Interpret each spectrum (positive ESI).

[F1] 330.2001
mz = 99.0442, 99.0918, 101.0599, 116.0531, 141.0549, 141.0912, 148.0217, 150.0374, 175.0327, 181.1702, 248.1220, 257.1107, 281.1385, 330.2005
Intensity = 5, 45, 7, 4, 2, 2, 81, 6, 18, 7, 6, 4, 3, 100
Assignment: Best ion formula, uncertain: C19H28N3S+. Confidence 0.53. tR 8.5 min.
Peak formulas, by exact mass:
99.0918 C5H11N2+
116.0531 C5H10NS+
148.0217 C8H6NS+
150.0374 C8H8NS+
175.0327 C9H7N2S+
181.1702 C11H21N2+
248.1220 C13H18N3S+
257.1107 C15H17N2S+
330.2005 C19H28N3S+ precursor

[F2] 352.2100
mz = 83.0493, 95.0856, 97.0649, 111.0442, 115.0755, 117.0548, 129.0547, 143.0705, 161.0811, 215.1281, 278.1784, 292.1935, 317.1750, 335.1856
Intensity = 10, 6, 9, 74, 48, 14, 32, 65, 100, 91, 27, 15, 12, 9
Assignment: Low-mass fragments fit 161.0811 C7H13O4+, 143.0705 C7H11O3+, 129.0547 C6H9O3+, 117.0548 C5H9O3+, 115.0755 C6H11O2+, 111.0442 C6H7O2+, 97.0649 C6H9O+, 95.0856 C7H11+, 83.0493 C5H7O+. Candidate ion formulas, none certain: C17H31NNaO5+ 0.10. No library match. tR 8.5 min.

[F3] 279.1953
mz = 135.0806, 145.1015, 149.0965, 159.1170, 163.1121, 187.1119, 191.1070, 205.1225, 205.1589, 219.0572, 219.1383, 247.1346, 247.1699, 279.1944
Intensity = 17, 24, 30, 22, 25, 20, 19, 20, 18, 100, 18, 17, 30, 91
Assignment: The ion is C17H27O3+. Confidence 0.99. tR 8.5 min.
Peak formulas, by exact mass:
135.0806 C9H11O+
145.1015 C11H13+
149.0965 C10H13O+
159.1170 C12H15+
163.1121 C11H15O+
191.1070 C12H15O2+
205.1225 C13H17O2+
205.1589 C14H21O+
219.1383 C14H19O2+
247.1699 C16H23O2+
279.1944 C17H27O3+ precursor

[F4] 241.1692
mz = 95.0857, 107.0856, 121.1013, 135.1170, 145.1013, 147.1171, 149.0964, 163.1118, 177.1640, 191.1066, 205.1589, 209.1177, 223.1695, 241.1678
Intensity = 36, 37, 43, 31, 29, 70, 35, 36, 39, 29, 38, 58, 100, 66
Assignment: Low-mass fragments fit 147.1171 C11H15+, 145.1013 C11H13+, 135.1170 C10H15+, 121.1013 C9H13+, 107.0856 C8H11+, 95.0857 C7H11+. Formula: undetermined. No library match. tR 8.5 min.

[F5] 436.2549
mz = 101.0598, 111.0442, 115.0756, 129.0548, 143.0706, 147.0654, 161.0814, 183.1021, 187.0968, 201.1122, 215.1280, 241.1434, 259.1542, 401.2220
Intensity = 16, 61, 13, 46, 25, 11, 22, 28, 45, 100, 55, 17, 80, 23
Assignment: [M+NH4]+ of C20H34O9; probably (AA-BD)2 linear, O=C(O)CCCCC(=O)OCCCCOC(=O)CCCCC(=O)OCCCCO or a near isomer. Confidence 0.77. tR 8.6 min.
Peak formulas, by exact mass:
101.0598 C5H9O2+
111.0442 C6H7O2+
115.0756 C6H11O2+
129.0548 C6H9O3+
143.0706 C7H11O3+
147.0654 C6H11O4+
161.0814 C7H13O4+
183.1021 C10H15O3+
187.0968 C9H15O4+
201.1122 C10H17O4+
215.1280 C11H19O4+
241.1434 C13H21O4+
259.1542 C13H23O5+

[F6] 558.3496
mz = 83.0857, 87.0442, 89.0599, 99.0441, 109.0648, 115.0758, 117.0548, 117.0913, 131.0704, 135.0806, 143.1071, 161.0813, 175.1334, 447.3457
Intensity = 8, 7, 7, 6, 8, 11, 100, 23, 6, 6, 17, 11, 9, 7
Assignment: Best ion formula, uncertain: C25H52NO12+. This spectrum alone may not be enough to confirm it. Confidence 0.60. tR 8.6 min.
Peak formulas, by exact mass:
83.0857 C6H11+
87.0442 C4H7O2+
89.0599 C4H9O2+
99.0441 C5H7O2+
109.0648 C7H9O+
115.0758 C6H11O2+
117.0548 C5H9O3+
117.0913 C6H13O2+
131.0704 C6H11O3+
135.0806 C9H11O+
143.1071 C8H15O2+
161.0813 C7H13O4+
175.1334 C9H19O3+

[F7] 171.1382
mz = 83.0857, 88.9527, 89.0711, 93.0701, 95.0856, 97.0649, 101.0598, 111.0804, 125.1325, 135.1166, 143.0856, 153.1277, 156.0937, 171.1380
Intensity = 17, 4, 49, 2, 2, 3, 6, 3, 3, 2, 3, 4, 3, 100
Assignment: Likely formula C10H18O2 ([M+H]+, ion C10H19O2+). tR 8.7 min.

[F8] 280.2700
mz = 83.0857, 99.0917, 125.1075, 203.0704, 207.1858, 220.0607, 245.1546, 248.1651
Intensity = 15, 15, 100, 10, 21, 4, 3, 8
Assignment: Formula: undetermined. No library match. tR 8.7 min.

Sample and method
Source given for the study: environmental samples
Mass spectrometer: Q Exactive
Setting: coral reef, Moorea
Material: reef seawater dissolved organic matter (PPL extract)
Extract: solid-phase extraction (PPL)
Project: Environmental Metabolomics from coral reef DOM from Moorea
